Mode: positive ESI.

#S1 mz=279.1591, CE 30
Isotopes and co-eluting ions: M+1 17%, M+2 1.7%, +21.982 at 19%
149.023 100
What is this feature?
[M+H]+ of C16H22O4; a weak lead is Dibutyl phthalate, CCCCOC(=O)c1ccccc1C(=O)OCCCC or something close to it. Likely class: Benzene and substituted derivatives. (p = 0.59). Elutes at 603 s.
Ranked candidates for C16H22O4 [M+H]+: Dibutyl phthalate, CCCCOC(=O)c1ccccc1C(=O)OCCCC 0.44; Diisobutyl phthalate, CC(C)COC(=O)c1ccccc1C(=O)OCC(C)C 0.06; Octyl hydrogen phthalate, CCCCCCCCOC(=O)c1ccccc1C(=O)O 0.05; none of these 0.45

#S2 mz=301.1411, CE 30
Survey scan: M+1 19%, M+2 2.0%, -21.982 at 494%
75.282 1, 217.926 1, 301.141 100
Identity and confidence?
Ion formula C16H22NaO4+; adduct and structure open. This ion alone may not settle the call. Elutes at 603 s.

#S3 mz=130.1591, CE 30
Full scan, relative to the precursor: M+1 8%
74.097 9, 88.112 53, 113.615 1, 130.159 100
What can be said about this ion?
Mass differences fit C3H6 to 88.112, C4H8 to 74.097. Assigned ions: 88.112 C5H14N+, 74.097 C4H12N+. Ion formula C8H20N+; adduct and structure open. Likely class: Organonitrogen compounds. (p = 1.00). Elutes at 606 s.

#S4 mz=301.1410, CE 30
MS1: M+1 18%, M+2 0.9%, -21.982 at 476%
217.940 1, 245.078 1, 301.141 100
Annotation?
Mass differences fit C4H8 to 245.078. [M+Na]+ of C16H22O4; a weak lead is Dibutyl phthalate, CCCCOC(=O)c1ccccc1C(=O)OCCCC or something close to it. Likely class: Benzene and substituted derivatives. This ion alone may not settle the call. (p = 0.54). Elutes at 606 s.

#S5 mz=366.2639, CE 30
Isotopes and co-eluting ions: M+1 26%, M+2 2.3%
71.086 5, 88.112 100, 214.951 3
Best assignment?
Fragment formulas: 88.112 C5H14N+, 71.086 C5H11+. Ion formula C21H36NO4+; adduct and structure open. (p = 0.91). Elutes at 606 s.

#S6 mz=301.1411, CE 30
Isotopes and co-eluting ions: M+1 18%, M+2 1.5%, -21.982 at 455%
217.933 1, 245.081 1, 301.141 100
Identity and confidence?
Ion formula C16H22NaO4+; adduct and structure open. This ion alone may not settle the call. Elutes at 608 s.

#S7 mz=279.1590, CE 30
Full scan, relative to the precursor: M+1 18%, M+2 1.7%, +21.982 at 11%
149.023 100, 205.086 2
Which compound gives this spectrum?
[M+H]+ of C16H22O4; a weak lead is Dibutyl phthalate, CCCCOC(=O)c1ccccc1C(=O)OCCCC or something close to it. Likely class: Benzene and substituted derivatives. (p = 0.57). Elutes at 613 s.
Ranked candidates for C16H22O4 [M+H]+: Dibutyl phthalate, CCCCOC(=O)c1ccccc1C(=O)OCCCC 0.44; Diisobutyl phthalate, CC(C)COC(=O)c1ccccc1C(=O)OCC(C)C 0.05; Octyl hydrogen phthalate, CCCCCCCCOC(=O)c1ccccc1C(=O)O 0.04; none of these 0.47

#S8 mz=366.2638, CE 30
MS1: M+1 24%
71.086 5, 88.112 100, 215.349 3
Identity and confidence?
Assigned ions: 88.112 C5H14N+, 71.086 C5H11+. Best ion formula, uncertain: C21H36NO4+. (p = 0.74). Elutes at 614 s.

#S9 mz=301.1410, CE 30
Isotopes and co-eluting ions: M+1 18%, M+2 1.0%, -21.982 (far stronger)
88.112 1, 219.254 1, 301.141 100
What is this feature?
Ion formula C16H22NaO4+; adduct and structure open. This ion alone may not settle the call. Elutes at 614 s.

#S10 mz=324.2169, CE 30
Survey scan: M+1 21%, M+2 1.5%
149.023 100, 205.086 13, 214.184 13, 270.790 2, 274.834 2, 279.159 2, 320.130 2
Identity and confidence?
Ion formula C18H30NO4+; adduct and structure open. Likely class: Benzene and substituted derivatives. This scan alone may not settle the call. (p = 0.94). Elutes at 615 s.

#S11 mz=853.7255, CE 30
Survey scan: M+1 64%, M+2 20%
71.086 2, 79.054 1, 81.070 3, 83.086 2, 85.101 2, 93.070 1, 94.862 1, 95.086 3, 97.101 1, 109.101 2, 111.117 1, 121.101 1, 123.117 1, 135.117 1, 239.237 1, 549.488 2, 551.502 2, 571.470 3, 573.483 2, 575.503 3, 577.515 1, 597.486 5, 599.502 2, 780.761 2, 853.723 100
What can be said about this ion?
Main product ions: 597.486 C37H66NaO4+, 571.470 C35H64NaO4+, 549.488 C35H65O4+, 95.086 C7H11+, 83.086 C6H11+, 81.070 C6H9+. Likely formula C53H98O6 ([M+Na]+, ion C53H98NaO6+). Likely class: Glycerolipids. (p = 0.87). Elutes at 620 s.

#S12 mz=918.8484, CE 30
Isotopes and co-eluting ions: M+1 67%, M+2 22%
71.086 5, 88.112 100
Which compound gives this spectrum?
Best ion formula, uncertain: C58H112NO6+. Likely class: Glycerolipids. (p = 0.90). Elutes at 621 s.

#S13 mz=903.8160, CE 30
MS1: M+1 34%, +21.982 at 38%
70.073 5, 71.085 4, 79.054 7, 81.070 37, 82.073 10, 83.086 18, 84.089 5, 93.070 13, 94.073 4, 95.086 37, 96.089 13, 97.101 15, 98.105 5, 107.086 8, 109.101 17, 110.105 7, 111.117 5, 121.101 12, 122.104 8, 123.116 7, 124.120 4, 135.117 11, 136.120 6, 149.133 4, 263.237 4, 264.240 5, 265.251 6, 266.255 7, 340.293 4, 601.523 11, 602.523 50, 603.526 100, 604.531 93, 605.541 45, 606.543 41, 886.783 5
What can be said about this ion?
Low-mass fragments fit 135.117 C10H15+, 121.101 C9H13+, 109.101 C8H13+, 97.101 C7H13+, 95.086 C7H11+, 93.070 C7H9+, 83.086 C6H11+, 81.070 C6H9+. Formula: undetermined. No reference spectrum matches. Elutes at 623 s.

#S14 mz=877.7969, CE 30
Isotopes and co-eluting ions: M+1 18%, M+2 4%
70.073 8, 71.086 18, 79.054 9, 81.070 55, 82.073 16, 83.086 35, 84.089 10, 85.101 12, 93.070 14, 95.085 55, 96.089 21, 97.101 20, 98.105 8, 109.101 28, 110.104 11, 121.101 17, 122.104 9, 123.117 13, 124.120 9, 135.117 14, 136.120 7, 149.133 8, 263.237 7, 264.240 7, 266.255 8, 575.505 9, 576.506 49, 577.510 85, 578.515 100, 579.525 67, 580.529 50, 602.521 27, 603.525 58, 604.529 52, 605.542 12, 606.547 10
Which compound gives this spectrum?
Low-mass fragments fit 135.117 C10H15+, 121.101 C9H13+, 109.101 C8H13+, 97.101 C7H13+, 95.085 C7H11+, 83.086 C6H11+, 81.070 C6H9+, 71.086 C5H11+. Formula: undetermined. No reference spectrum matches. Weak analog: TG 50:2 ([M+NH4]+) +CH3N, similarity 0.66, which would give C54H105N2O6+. Elutes at 623 s.

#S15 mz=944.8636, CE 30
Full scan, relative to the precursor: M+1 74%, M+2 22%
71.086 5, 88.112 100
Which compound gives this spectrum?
Best ion formula, uncertain: C60H114NO6+. (p = 0.80). Elutes at 623 s.

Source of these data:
Organism: Homo sapiens
Instrument: Thermo Q Exactive HF hybrid Orbitrap
Study design: Human iPSC-derived cardiomyocytes with HADHA mutation or knockout were compared with wild type after fatty acid supplementation. Untargeted lipidomics was used to study fatty acid oxidation defects and cardiolipin remodeling.
Method: reversed phase C18, positive mode
Material: iPSC-derived cardiomyocytes
Genotype: HADHA mutant
Time: 6 days
Treatment: fatty acid supplementation
Mass range: lowmz
Study: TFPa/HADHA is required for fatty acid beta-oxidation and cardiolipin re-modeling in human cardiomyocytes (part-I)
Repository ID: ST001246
